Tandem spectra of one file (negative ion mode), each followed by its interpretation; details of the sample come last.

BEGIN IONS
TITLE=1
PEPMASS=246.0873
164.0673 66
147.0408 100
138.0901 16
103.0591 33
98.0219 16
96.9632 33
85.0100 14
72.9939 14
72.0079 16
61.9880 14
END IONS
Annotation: Fragments with one fitting formula: 72.9939 C2HO3-. RT = 4.0 min

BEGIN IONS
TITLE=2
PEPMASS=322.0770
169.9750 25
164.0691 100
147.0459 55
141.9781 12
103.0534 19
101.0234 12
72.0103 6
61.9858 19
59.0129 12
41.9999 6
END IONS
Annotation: Fragments with one fitting formula: 72.0103 C2H2NO2-, 59.0129 C2H3O2-. RT = 4.0 min

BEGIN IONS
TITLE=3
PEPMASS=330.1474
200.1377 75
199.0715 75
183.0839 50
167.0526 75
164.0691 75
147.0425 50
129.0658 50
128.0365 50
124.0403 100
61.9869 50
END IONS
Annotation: Fragments with one fitting formula: 128.0365 C5H6NO3-. RT = 4.0 min

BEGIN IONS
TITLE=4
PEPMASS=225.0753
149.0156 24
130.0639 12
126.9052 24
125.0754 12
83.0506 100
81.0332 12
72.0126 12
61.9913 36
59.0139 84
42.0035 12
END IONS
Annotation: Tentative composition C11H13O5-. Much of the strong signal is not assigned to this ion. RT = 4.0 min

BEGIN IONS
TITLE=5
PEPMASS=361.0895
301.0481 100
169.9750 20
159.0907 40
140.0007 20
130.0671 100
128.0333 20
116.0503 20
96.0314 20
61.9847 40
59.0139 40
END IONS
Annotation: Fragments with one fitting formula: 59.0139 C2H3O2-. RT = 4.0 min

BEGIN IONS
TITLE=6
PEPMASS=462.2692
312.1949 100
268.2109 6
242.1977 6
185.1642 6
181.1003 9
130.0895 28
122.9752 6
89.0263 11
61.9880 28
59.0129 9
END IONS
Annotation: Fragments with one fitting formula: 130.0895 C6H12NO2-, 59.0129 C2H3O2-. RT = 4.0 min

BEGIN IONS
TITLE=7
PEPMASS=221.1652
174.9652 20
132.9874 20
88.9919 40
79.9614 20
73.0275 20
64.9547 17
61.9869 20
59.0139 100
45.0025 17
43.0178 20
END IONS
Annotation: Fragments with one fitting formula: 43.0178 C2H3O-. The spectrum may be mixed. RT = 4.0 min

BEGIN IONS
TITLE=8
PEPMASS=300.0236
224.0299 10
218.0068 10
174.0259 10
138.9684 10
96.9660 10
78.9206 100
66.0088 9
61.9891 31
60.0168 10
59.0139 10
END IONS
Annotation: Tentative composition C12H15BrNO3-. RT = 4.0 min.
Annotated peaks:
59.0139 C2H3O2-
78.9206 Br-

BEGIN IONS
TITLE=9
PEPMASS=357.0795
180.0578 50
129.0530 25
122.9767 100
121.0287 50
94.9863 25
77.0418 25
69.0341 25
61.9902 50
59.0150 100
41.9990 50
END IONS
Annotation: Fragments with one fitting formula: 59.0150 C2H3O2-. RT = 4.0 min

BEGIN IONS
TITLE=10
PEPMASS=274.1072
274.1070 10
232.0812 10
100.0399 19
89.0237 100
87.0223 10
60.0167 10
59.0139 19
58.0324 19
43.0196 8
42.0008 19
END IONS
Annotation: Fragments with one fitting formula: 89.0237 C3H5O3-, 59.0139 C2H3O2-, 43.0196 C2H3O-. Often a marker: 89.0237 (lactate); isomers are possible. RT = 4.0 min

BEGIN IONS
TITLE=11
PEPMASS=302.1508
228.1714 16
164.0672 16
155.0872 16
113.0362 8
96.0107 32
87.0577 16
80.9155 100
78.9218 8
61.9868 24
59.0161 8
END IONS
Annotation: Fragments with one fitting formula: 96.0107 C4H2NO2-, 87.0577 C3H7N2O-. RT = 4.0 min

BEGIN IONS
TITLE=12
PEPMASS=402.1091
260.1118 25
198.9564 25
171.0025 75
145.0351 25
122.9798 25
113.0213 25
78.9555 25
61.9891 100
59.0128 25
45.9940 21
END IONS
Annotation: Tentative composition C21H21ClNO5-. RT = 4.0 min

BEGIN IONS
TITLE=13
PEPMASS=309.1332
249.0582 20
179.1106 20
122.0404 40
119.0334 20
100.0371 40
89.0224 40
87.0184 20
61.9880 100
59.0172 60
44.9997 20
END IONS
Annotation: Not annotated. RT = 4.0 min

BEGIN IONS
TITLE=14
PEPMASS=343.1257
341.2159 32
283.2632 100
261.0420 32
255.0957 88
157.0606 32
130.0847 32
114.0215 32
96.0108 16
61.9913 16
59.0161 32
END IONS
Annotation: Fragments with one fitting formula: 114.0215 C4H4NO3-, 96.0108 C4H2NO2-. RT = 4.0 min

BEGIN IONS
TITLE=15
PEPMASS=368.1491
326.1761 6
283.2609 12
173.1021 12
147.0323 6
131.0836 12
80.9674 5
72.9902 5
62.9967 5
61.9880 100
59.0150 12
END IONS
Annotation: Tentative composition C21H22NO5-. RT = 4.1 min.
Annotated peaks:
59.0150 C2H3O2-
147.0323 C5H7O5-

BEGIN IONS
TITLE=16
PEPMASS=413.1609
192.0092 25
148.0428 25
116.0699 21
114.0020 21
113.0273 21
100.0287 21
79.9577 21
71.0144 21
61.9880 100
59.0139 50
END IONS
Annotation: Fragments with one fitting formula: 71.0144 C3H3O2-, 59.0139 C2H3O2-. RT = 4.1 min

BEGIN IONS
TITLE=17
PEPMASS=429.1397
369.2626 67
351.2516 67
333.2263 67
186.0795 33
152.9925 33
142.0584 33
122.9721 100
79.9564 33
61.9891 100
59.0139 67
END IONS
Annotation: Tentative composition C19H25O11-. The call may need more than this one scan. Much of the strong signal is not assigned to this ion. The spectrum may be mixed. RT = 4.1 min

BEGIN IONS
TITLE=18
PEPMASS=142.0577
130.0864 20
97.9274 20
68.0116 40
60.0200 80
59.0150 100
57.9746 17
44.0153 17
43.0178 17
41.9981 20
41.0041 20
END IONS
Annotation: Fragments with one fitting formula: 43.0178 C2H3O-. RT = 4.1 min

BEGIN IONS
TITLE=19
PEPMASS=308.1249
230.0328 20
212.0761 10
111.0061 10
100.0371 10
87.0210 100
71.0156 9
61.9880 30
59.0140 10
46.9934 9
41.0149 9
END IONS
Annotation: Tentative formulas, best first: C14H18N3O5- (62% of fragment height). Under C14H18N3O5-: peaks explained: 87.0210 C2H3N2O2-, 71.0156 C3H3O2-, 59.0140 C2H3O2-. RT = 4.1 min

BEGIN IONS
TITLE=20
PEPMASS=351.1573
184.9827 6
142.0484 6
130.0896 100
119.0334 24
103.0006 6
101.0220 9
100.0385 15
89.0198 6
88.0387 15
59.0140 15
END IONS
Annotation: Fragments with one fitting formula: 130.0896 C6H12NO2-, 59.0140 C2H3O2-. RT = 4.1 min

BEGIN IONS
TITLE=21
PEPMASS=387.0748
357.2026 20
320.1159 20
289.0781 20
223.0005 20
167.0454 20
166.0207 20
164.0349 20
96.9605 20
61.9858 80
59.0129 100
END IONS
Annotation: Fragments with one fitting formula: 59.0129 C2H3O2-. RT = 4.1 min

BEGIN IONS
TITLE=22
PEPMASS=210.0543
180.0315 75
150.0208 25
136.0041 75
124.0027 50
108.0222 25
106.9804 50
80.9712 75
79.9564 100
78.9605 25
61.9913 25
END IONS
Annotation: Unknown. RT = 4.1 min

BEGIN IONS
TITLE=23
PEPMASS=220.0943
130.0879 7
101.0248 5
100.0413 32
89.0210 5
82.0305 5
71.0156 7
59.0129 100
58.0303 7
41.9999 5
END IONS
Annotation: Tentative formulas, best first: C7H14N3O5- (77% of fragment height). Fragments with one fitting formula: 100.0413 C4H6NO2-, 71.0156 C3H3O2-, 59.0129 C2H3O2-, 58.0303 C2H4NO-. RT = 4.1 min

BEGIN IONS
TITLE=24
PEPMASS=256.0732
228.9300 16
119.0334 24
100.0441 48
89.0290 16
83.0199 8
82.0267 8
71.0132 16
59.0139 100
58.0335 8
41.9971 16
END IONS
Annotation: Fragments with one fitting formula: 71.0132 C3H3O2-, 59.0139 C2H3O2-. RT = 4.1 min

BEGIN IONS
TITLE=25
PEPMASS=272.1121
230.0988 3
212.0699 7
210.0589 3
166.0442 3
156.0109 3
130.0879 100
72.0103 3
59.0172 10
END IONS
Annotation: Tentative formulas, best first: C12H18NO6- (55% of fragment height). The first would be C12H19NO6 as [M-H]-. RT = 4.1 min

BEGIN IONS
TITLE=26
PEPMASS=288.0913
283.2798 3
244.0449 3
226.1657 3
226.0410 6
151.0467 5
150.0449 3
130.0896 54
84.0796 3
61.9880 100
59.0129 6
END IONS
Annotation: Fragments with one fitting formula: 130.0896 C6H12NO2-, 59.0129 C2H3O2-. RT = 4.1 min

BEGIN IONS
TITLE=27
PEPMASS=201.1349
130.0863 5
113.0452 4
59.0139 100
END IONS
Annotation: Tentative formulas, best first: C8H17N4O2- (51% of fragment height). RT = 4.1 min

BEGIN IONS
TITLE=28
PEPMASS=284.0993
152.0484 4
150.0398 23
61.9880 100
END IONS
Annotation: No confident match or formula. RT = 4.1 min

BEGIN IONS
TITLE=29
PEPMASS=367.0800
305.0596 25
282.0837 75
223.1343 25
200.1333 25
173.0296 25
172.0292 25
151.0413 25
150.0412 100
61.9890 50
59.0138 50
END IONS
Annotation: Fragments with one fitting formula: 59.0138 C2H3O2-. RT = 4.1 min

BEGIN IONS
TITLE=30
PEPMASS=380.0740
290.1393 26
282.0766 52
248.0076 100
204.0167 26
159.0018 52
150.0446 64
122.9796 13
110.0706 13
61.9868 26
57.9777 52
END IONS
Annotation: Tentative formulas, best first: C16H18N3O4S2- (78% of fragment height). RT = 4.1 min

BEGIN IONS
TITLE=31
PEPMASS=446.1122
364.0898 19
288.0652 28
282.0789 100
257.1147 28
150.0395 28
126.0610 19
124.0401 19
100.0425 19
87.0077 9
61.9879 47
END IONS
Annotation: Tentative formulas, best first: C18H26NO8P2- (85% of fragment height). Fragments with one fitting formula: 100.0425 C4H6NO2-. RT = 4.1 min

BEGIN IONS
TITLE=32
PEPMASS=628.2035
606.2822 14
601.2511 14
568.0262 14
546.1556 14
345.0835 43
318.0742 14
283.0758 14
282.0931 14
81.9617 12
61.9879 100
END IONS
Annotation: Tentative formulas, best first: C31H34NO13- (56% of fragment height). RT = 4.1 min

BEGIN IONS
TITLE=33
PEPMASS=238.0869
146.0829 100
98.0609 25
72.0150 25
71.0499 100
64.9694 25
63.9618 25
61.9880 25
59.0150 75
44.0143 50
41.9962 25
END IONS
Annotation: Fragments with one fitting formula: 146.0829 C6H12NO3-, 59.0150 C2H3O2-. RT = 4.1 min

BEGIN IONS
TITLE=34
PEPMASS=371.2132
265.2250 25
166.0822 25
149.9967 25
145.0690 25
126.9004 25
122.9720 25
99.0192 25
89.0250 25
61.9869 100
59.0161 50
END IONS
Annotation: Fragments with one fitting formula: 99.0192 C3H3N2O2-, 89.0250 C3H5O3-. Often a marker: 89.0250 (lactate); isomers are possible. RT = 4.1 min

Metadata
Organism or sample type: Haliotis discus hannai
Acquired on: ABI Sciex 5600 TripleTOF
Run details: material: hepatopancreas; treatment: 31 °C acute heat for 3 hours; method: negative ion mode, HILIC; acclimation: 30 °C for 62 days; chromatography: HILIC; Acquity UPLC BEH Amide (100 x 2.1mm, 1.7µm); heat exposure: group H exposure to 31°C for 3hours
Project: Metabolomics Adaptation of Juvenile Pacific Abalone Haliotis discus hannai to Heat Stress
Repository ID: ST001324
